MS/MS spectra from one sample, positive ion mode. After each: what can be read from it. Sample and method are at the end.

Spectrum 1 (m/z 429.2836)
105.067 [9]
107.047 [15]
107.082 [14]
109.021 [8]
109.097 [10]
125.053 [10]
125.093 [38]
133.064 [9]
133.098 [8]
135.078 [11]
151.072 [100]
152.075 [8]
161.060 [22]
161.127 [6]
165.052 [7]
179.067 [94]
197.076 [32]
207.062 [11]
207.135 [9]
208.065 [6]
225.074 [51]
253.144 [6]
Tentative composition C23H41O7+. This ion alone may not settle the call. Some main peaks are unassigned, so the spectrum may be mixed. tR 8.1 min.

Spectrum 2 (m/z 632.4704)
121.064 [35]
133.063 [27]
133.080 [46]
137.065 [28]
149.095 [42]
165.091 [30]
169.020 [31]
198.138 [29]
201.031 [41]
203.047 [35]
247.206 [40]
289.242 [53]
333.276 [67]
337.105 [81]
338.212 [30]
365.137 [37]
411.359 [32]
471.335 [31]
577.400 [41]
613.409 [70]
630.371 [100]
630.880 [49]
Low-mass fragments fit 165.091 C10H13O2+. No confident formula. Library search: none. tR 8.2 min.

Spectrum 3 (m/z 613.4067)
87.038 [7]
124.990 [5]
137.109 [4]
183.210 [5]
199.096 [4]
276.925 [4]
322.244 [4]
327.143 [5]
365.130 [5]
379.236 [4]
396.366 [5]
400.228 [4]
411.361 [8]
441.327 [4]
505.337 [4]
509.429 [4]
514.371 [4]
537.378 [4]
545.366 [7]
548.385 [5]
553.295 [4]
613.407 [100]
Tentative composition C35H58NaO7+. A better scan would help confirm this. tR 8.2 min.

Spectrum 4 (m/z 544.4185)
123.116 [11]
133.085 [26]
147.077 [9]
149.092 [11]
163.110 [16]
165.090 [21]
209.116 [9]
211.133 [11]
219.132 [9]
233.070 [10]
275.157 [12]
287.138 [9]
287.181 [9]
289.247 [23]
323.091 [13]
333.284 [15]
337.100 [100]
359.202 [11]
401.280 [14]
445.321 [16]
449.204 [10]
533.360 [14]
Tentative composition C30H58NO7+. Some main peaks are unassigned, so the spectrum may be mixed. tR 8.3 min.

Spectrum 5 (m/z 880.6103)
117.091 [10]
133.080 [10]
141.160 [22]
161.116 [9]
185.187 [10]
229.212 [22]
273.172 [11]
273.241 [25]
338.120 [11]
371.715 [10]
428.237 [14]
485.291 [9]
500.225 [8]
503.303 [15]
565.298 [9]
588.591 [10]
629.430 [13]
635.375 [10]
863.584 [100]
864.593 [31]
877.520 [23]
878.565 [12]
Precursor loses NH3 to 863.584. Low-mass fragments fit 117.091 C6H13O2+. No confident formula. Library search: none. tR 8.3 min.

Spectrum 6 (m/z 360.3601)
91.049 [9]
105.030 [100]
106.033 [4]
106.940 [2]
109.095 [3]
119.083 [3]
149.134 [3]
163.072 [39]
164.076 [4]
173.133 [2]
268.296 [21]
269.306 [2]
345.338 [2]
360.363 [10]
The ion is C25H46N+. A better scan would help confirm this. Some main peaks are unassigned, so the spectrum may be mixed. tR 8.4 min.

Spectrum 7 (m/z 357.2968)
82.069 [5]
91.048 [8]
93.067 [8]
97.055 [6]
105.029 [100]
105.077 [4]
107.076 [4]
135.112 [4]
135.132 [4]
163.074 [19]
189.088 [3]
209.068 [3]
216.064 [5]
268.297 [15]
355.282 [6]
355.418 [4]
The ion is C21H41O4+. A better scan would help confirm this. Some main peaks are unassigned, so the spectrum may be mixed. tR 8.4 min.

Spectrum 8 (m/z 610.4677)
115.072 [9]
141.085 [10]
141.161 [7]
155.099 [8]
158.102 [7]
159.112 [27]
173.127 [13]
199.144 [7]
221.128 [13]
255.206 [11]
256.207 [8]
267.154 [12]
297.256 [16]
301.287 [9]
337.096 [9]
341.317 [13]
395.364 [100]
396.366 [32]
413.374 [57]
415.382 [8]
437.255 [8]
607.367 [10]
The ion is C35H64NO7+. A better scan would help confirm this. tR 8.4 min.

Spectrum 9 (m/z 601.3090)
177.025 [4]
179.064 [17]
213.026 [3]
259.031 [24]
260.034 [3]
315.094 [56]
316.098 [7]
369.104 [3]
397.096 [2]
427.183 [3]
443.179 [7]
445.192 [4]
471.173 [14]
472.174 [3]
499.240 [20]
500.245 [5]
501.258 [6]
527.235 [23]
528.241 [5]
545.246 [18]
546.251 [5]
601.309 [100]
C28H51NaO10P+; most likely C28H51O10P as [M+Na]+. No structure assigned. tR 8.5 min.

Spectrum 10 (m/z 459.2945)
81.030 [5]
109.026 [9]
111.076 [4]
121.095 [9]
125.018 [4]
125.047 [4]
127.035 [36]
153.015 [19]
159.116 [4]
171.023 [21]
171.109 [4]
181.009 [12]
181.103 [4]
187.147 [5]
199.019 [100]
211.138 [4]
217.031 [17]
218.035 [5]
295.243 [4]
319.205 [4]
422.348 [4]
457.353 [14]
Tentative composition C24H43O8+. A better scan would help confirm this. tR 8.5 min.

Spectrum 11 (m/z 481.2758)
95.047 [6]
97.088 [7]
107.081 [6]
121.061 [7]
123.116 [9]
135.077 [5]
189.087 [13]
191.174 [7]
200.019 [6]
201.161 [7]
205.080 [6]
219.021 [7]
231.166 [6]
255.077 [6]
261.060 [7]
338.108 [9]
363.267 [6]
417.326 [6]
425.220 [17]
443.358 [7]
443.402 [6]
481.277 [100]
The ion is C24H42NaO8+. This ion alone may not settle the call. tR 8.5 min.

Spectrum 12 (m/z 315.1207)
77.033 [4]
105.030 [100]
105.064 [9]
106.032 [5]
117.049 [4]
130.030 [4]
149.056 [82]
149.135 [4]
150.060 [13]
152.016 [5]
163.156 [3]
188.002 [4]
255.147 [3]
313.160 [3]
Tentative composition C18H19O5+. A better scan would help confirm this. Some main peaks are unassigned, so the spectrum may be mixed. tR 8.6 min.

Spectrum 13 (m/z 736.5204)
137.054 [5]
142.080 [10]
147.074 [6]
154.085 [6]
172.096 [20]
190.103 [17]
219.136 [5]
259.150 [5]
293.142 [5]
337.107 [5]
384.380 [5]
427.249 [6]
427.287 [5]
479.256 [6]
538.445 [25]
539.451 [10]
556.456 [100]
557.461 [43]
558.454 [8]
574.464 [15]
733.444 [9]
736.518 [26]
C38H74NO12+; most likely C38H73NO12 as [M+H]+. No structure assigned. Estimated probability 0.76. tR 8.6 min.
Peak assignments: 736.518: precursor; 574.464: C32H64NO7+; 556.456: C32H62NO6+; 538.445: C32H60NO5+; 427.287: C20H43O9+; 172.096: C8H14NO3+; 154.085: C8H12NO2+
Chance of each structure for C38H73NO12 [M+H]+: CCCCCCCCCCCCCCCCCCCCCCC(O)C(=O)NC(COC1OC(CO)C(O)C(O)C1O)C(O)C(O)CCCC(=O)O (in silico) (0.13); other (0.87)

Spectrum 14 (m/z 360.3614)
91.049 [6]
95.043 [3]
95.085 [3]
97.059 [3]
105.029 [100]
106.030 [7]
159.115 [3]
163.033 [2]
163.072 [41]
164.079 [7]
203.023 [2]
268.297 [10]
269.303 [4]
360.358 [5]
Tentative composition C25H46N+. This spectrum alone may not be enough to confirm it. Some main peaks are unassigned, so the spectrum may be mixed. tR 8.7 min.

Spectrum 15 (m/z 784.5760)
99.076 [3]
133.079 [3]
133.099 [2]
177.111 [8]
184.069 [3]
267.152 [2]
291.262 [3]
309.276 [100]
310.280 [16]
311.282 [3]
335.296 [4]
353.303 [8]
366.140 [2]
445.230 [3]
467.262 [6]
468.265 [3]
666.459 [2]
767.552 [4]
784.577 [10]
C40H82NO13+; most likely C40H78O13 as [M+NH4]+. No structure assigned. A better scan would help confirm this. Estimated probability 0.78. tR 8.7 min.
Peak assignments: 784.577: precursor; 767.552: C40H79O13+ (NH3 lost); 353.303: C22H41O3+; 309.276: C20H37O2+
Chance of each structure for C40H78O13 [M+NH4]+: CCCCCCCCC=CCCCCCCCC(=O)OCCOCCOCCOCCOCCOCCOCCOCCOCCOCCOCCO (in silico) (0.13); other (0.87)

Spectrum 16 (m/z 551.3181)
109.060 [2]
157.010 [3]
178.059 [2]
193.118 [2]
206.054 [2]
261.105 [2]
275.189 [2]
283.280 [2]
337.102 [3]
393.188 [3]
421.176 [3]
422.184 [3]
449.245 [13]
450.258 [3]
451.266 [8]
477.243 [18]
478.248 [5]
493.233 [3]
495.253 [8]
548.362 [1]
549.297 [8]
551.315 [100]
Tentative composition C28H48NaO9+. This ion alone may not settle the call. tR 8.7 min.

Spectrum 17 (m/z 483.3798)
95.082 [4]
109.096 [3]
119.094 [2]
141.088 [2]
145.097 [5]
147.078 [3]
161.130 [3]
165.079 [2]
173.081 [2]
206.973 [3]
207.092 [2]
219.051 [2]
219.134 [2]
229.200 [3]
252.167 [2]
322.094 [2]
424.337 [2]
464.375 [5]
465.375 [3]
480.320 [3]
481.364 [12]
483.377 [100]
Tentative composition C30H52NaO3+. A better scan would help confirm this. tR 8.9 min.

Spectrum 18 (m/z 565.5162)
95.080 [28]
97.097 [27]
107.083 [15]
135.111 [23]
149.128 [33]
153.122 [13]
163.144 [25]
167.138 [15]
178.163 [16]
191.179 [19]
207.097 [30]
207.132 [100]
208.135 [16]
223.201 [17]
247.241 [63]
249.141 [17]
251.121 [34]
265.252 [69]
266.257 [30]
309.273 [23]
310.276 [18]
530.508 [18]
The ion is C36H69O4+. A better scan would help confirm this. Some main peaks are unassigned, so the spectrum may be mixed. tR 9.0 min.

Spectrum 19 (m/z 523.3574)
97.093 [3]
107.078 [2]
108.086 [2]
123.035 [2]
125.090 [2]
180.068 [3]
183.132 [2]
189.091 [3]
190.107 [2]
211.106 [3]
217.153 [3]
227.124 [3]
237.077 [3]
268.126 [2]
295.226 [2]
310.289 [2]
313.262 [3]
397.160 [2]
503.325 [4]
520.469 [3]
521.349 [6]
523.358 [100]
Tentative composition C28H52NaO7+. A better scan would help confirm this. tR 9.0 min.

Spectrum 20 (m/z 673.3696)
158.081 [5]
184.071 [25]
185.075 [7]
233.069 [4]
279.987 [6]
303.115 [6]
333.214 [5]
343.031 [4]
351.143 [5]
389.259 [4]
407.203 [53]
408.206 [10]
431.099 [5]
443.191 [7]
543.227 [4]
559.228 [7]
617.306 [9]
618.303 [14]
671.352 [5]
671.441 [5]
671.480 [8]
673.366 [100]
Precursor loses C4H8 to 617.306. Low-mass fragments fit 158.081 C7H12NO3+. No confident formula. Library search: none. tR 9.1 min.

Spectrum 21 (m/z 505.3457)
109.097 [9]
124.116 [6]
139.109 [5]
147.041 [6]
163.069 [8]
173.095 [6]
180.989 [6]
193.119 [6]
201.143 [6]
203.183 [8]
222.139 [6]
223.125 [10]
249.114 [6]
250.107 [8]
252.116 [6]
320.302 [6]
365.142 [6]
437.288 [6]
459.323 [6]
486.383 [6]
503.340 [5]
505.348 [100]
Tentative composition C28H50NaO6+. A better scan would help confirm this. tR 9.3 min.

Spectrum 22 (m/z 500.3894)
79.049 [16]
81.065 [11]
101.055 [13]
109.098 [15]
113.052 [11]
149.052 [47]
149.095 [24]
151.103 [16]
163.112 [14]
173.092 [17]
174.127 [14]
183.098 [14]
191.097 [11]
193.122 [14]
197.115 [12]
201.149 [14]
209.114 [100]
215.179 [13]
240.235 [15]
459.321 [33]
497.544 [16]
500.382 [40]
Low-mass fragments fit 174.127 C12H16N+, 163.112 C11H15O+. No confident formula. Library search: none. tR 9.3 min.

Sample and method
Source: Homo sapiens
Instrument: maXis
Study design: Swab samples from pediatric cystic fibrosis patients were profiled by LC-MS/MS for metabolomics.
Clinical group: pediatric cystic fibrosis
Method: maXis LC-MS/MS
Title: Pediatric CF samples
